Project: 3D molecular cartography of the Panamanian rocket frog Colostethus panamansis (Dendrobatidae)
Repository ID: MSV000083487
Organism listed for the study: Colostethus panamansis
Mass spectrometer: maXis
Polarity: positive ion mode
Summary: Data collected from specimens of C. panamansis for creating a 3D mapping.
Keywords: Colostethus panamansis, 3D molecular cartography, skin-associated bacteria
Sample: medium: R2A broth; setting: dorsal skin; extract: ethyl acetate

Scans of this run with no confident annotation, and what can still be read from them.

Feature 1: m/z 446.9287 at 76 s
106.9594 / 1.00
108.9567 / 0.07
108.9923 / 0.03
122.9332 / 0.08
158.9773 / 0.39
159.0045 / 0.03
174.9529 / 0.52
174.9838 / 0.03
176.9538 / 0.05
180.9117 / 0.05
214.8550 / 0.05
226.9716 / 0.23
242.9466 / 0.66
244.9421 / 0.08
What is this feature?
Reads as inorganic or metal-containing ion. (p = 0.80)

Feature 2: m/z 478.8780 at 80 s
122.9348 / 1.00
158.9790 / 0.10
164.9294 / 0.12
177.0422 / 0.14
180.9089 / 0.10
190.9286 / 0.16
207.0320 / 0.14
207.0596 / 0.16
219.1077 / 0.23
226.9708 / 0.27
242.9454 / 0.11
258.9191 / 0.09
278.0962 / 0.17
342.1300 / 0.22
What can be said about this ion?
Reads as inorganic or metal-containing ion. A better scan would help confirm this. (p = 0.78)

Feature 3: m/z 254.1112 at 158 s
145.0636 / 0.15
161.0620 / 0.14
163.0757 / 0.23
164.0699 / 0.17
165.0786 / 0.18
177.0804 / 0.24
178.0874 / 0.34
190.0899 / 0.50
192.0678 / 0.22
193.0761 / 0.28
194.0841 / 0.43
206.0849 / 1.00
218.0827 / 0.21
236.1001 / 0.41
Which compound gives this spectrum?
Candidate ion formulas, none certain: C15H13FN3+ (66% of fragment height). The first would be C15H12FN3 as [M+H]+. If C15H13FN3+: peaks explained: 193.0761 C13H9N2+, 177.0804 C10H10FN2+.

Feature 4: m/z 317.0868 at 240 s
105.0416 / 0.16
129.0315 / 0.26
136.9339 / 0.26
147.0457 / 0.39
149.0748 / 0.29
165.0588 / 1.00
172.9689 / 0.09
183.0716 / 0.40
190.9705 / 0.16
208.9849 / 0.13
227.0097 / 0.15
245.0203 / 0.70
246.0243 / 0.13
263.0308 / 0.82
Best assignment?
Candidate ion formulas, none certain: C8H22N4O3PS2+ (97% of fragment height).

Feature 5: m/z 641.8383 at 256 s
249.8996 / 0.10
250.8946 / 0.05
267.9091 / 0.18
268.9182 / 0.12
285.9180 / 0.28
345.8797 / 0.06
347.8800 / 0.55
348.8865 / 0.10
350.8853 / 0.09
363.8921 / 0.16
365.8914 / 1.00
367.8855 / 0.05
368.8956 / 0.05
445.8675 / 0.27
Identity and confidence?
Reads as inorganic or metal-containing ion. (p = 0.80)

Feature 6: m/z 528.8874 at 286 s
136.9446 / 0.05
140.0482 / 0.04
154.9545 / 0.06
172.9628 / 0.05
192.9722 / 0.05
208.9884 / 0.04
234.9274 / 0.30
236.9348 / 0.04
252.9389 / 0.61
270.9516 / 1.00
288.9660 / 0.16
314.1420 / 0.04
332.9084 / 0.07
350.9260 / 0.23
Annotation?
Reads as inorganic or metal-containing ion. (p = 0.80)

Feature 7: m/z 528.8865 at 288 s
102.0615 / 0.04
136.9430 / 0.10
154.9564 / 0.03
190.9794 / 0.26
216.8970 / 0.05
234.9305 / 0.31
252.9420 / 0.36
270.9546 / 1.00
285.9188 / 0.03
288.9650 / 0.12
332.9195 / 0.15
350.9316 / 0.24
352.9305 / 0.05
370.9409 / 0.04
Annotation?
Reads as inorganic or metal-containing ion. (p = 0.80)

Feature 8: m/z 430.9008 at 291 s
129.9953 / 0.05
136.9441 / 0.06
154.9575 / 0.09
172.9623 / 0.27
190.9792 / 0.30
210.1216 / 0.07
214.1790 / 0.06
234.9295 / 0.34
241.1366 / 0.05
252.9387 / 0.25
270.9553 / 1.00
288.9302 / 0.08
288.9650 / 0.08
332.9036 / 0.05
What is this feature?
Reads as inorganic or metal-containing ion. (p = 0.80)

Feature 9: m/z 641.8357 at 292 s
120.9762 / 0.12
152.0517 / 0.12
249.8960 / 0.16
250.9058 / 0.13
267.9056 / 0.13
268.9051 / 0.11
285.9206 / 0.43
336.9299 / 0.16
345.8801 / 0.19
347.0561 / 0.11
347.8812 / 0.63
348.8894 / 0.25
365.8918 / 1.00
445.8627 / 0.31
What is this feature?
Reads as inorganic or metal-containing ion. A better scan would help confirm this. (p = 0.66)

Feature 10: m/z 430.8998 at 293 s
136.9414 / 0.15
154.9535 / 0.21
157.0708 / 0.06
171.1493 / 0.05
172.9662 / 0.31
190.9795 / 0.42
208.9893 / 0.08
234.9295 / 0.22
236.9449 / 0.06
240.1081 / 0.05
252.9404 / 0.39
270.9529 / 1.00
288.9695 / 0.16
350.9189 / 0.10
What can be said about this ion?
Reads as inorganic or metal-containing ion. (p = 0.80)

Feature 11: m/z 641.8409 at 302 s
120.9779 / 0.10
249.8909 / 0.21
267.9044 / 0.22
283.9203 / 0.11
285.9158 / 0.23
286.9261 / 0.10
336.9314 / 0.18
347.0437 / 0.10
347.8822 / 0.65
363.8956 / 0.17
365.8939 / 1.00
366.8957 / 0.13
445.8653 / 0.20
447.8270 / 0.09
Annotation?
Reads as inorganic or metal-containing ion. A better scan would help confirm this. (p = 0.67)

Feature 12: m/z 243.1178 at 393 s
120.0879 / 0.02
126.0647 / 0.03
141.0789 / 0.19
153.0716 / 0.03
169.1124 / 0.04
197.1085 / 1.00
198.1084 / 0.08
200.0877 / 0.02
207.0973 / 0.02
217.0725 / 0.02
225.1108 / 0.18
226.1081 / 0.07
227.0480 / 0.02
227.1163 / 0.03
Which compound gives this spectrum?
Candidate ion formulas, none certain: C11H19N2O2S+ (62% of fragment height). The first would be C11H18N2O2S as [M+H]+.

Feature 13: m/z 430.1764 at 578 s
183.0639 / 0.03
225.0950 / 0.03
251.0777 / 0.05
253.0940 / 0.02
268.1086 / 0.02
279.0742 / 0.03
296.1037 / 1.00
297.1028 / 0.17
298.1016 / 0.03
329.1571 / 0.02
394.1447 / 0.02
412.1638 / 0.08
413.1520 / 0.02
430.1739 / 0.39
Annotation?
Candidate ion formulas, none certain: C23H23F3N3O2+ (95% of fragment height).

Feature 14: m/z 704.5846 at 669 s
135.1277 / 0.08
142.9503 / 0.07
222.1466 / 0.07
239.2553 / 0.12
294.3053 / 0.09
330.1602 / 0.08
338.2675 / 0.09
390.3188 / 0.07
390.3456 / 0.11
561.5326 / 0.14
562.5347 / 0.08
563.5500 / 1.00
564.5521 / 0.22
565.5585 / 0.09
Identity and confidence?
Tentative composition C43H78NO6+. (p = 0.57).
Peak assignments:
  m/z 338.2675 C20H36NO3+
  m/z 390.3188 C21H44NO5+
  m/z 562.5347 C40H68N+
  m/z 563.5500 C41H71+
  m/z 565.5585 C37H73O3+

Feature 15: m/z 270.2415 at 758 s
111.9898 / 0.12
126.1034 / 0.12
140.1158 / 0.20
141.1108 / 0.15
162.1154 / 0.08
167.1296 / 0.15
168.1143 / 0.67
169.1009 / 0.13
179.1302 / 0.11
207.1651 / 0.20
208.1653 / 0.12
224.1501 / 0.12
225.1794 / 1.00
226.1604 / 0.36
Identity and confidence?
Tentative composition C16H32NO2+. A better scan would help confirm this. Much of the strong signal is not assigned to this ion.
